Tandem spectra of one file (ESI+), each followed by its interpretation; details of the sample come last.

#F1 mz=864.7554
dominant: 95.0850, 519.4379, 591.4939 | major: 91.0537, 93.0693, 107.0850, 109.1006, 119.0850, 121.1005, 123.1160, 131.0847, 133.1003, 135.1160, 147.1158, 184.0722, 551.4979, 565.4788, 567.4379, 577.5149, 647.4986, 681.6375 | minor: 97.1006, 105.0694, 145.1002, 161.1316, 263.2352, 279.2309, 545.4520
Result: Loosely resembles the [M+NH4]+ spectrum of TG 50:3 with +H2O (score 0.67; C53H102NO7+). Low-mass fragments fit 161.1316 C12H17+, 147.1158 C11H15+, 145.1002 C11H13+, 135.1160 C10H15+, 133.1003 C10H13+, 131.0847 C10H11+, 123.1160 C9H15+, 121.1005 C9H13+, 119.0850 C9H11+, 109.1006 C8H13+, 107.0850 C8H11+, 105.0694 C8H9+, 97.1006 C7H13+, 95.0850 C7H11+, 93.0693 C7H9+, 91.0537 C7H7+. Possible markers: 91.0537 (benzyl or tropylium). Retention 66.9 min.

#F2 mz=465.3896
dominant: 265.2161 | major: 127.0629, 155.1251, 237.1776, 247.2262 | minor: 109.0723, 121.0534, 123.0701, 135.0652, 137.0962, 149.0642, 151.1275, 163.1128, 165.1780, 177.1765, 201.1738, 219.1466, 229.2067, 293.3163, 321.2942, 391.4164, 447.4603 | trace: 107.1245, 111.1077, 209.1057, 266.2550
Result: Ion formula C29H53O4+; adduct and structure open. A better scan would help confirm this. Retention 67.0 min.

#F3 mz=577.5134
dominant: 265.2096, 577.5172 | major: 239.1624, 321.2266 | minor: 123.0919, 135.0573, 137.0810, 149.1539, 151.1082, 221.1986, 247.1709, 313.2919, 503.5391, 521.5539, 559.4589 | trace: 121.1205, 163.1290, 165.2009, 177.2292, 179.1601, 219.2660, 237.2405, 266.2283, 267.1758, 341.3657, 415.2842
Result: Ion formula C37H69O4+; adduct and structure open. A better scan would help confirm this. Retention 66.7 min.

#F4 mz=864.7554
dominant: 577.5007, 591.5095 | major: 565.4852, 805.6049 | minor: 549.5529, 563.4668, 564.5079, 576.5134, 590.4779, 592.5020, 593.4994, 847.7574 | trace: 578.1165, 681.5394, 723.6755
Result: Ion formula probably C53H102NO7+. A better scan would help confirm this. Retention 65.9 min.

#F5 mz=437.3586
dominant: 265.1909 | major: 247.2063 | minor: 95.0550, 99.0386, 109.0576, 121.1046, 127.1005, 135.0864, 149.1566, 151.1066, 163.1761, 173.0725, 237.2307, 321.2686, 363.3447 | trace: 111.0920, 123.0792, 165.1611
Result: Ion formula C27H49O4+; adduct and structure open. A better scan would help confirm this. Some main peaks are unassigned, so the spectrum may be mixed. Retention 65.8 min.

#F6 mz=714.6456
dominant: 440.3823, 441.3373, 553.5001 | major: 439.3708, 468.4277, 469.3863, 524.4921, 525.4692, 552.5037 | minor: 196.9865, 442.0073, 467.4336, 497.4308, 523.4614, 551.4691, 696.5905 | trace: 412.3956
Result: Ion formula probably C43H86NO6+. The selected precursor is its M+2 isotope peak. Retention 66.9 min.

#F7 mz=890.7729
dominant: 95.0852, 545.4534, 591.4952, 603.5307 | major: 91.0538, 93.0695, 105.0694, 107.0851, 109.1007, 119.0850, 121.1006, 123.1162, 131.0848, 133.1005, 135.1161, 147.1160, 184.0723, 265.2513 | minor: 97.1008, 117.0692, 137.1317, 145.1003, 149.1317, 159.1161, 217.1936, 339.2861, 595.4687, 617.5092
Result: Low-mass fragments fit 159.1161 C12H15+, 149.1317 C11H17+, 147.1160 C11H15+, 145.1003 C11H13+, 137.1317 C10H17+, 135.1161 C10H15+, 133.1005 C10H13+, 131.0848 C10H11+, 123.1162 C9H15+, 121.1006 C9H13+, 119.0850 C9H11+, 117.0692 C9H9+, 109.1007 C8H13+, 107.0851 C8H11+, 105.0694 C8H9+, 97.1008 C7H13+, 95.0852 C7H11+, 93.0695 C7H9+, 91.0538 C7H7+. Possible markers: 91.0538 (benzyl or tropylium). Retention 67.2 min.

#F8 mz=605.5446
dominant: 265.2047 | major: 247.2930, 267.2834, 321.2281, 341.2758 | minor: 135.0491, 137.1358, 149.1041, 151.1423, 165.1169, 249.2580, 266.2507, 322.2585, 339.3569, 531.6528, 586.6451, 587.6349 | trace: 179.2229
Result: Ion formula C39H73O4+; adduct and structure open. A better scan would help confirm this. Retention 67.2 min.

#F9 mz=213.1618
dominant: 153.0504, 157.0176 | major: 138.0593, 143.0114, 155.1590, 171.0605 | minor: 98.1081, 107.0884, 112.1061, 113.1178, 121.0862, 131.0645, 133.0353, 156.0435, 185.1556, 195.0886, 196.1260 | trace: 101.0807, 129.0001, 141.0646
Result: Ion formula C16H21+; adduct and structure open. A better scan would help confirm this. Some main peaks are unassigned, so the spectrum may be mixed. Retention 67.3 min.

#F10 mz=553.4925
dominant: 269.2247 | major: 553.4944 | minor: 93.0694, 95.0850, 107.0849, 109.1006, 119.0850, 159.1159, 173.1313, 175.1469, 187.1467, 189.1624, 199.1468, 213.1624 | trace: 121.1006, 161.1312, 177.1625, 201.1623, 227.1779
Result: Tentatively VAE 18:0, CCCCCCCCCCCCCCCCCC(=O)OCC=C(C)C=CC=C(C)C=CC1=C(C)CCCC1(C)C or a related isomer (C38H64O2, [M+H]+). Retention 67.4 min.
Peak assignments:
  93.0694: C7H9+
  95.0850: C7H11+
  107.0849: C8H11+
  109.1006: C8H13+
  119.0850: C9H11+
  159.1159: C12H15+
  173.1313: C13H17+
  175.1469: C13H19+
  187.1467: C14H19+
  189.1624: C14H21+
  199.1468: C15H19+
  213.1624: C16H21+
  269.2247: C20H29+
  553.4944: C38H65O2+ (precursor)
Ranked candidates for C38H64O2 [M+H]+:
  VAE 18:0, CCCCCCCCCCCCCCCCCC(=O)OCC=C(C)C=CC=C(C)C=CC1=C(C)CCCC1(C)C 67%
  CCCCCCCCCCCCCCCCC(CC=C(C)C=CC=C(C)C=CC1=C(C)CCCC1(C)C)C(=O)O 6%
  CCCCCCCCCCCCCCCCOC(=O)CCC=C(C)C=CC=C(C)C=CC1=C(C)CCCC1(C)C (in silico) 3%
  none of these 24%

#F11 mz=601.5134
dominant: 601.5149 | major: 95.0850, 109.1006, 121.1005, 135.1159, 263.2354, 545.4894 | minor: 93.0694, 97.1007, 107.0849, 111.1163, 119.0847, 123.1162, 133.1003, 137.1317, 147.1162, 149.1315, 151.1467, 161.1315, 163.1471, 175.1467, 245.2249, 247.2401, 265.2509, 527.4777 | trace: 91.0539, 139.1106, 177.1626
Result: C39H69O4+; most likely C39H70O5 as [M+H-H2O]+. No structure assigned. Retention 66.6 min.
Peak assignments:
  91.0539: C7H7+
  93.0694: C7H9+
  95.0850: C7H11+
  97.1007: C7H13+
  107.0849: C8H11+
  109.1006: C8H13+
  111.1163: C8H15+
  119.0847: C9H11+
  121.1005: C9H13+
  123.1162: C9H15+
  133.1003: C10H13+
  135.1159: C10H15+
  137.1317: C10H17+
  139.1106: C9H15O+
  147.1162: C11H15+
  149.1315: C11H17+
  151.1467: C11H19+
  161.1315: C12H17+
  163.1471: C12H19+
  175.1467: C13H19+
  177.1626: C13H21+
  245.2249: C18H29+
  247.2401: C18H31+
  263.2354: C18H31O+
  265.2509: C18H33O+
  527.4777: C36H63O2+ (loss of C3H6O2)
  545.4894: C36H65O3+ (loss of C3H4O)
  601.5149: C39H69O4+ (precursor)

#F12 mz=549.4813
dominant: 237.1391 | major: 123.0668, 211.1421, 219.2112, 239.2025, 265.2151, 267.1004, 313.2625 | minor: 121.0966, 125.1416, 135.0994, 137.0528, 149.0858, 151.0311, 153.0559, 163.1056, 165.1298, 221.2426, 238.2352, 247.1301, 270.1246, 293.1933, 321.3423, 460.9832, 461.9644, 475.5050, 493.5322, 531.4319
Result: Ion formula C35H65O4+; adduct and structure open. A better scan would help confirm this. Retention 65.7 min.

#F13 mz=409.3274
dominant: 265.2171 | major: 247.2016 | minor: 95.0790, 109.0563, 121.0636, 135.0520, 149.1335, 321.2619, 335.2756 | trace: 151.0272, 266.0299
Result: Ion formula C25H45O4+; adduct and structure open. A better scan would help confirm this. Retention 66.1 min.

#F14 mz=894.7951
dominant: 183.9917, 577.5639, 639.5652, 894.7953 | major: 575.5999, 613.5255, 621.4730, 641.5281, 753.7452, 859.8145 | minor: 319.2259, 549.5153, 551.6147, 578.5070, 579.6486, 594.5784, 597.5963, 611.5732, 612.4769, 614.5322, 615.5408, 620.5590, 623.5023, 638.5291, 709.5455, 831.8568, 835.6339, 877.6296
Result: Ion formula probably C55H106NO7+. The selected precursor is its M+2 isotope peak. Retention 66.3 min.

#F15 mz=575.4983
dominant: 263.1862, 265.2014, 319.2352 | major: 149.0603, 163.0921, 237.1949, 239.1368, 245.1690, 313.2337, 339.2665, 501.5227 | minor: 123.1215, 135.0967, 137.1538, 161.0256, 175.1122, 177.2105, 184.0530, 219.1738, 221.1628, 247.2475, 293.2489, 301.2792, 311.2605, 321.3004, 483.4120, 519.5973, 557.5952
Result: Ion formula C37H67O4+; adduct and structure open. A better scan would help confirm this. Some main peaks are unassigned, so the spectrum may be mixed. Retention 66.1 min.

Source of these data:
Sample origin: Mus musculus
Method: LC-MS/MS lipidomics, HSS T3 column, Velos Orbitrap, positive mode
Material: lung
Strain: C57BL/6J
Project: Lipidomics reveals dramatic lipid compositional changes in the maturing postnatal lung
Keywords: lipidomics, metabolomics, lung, development, proteomics
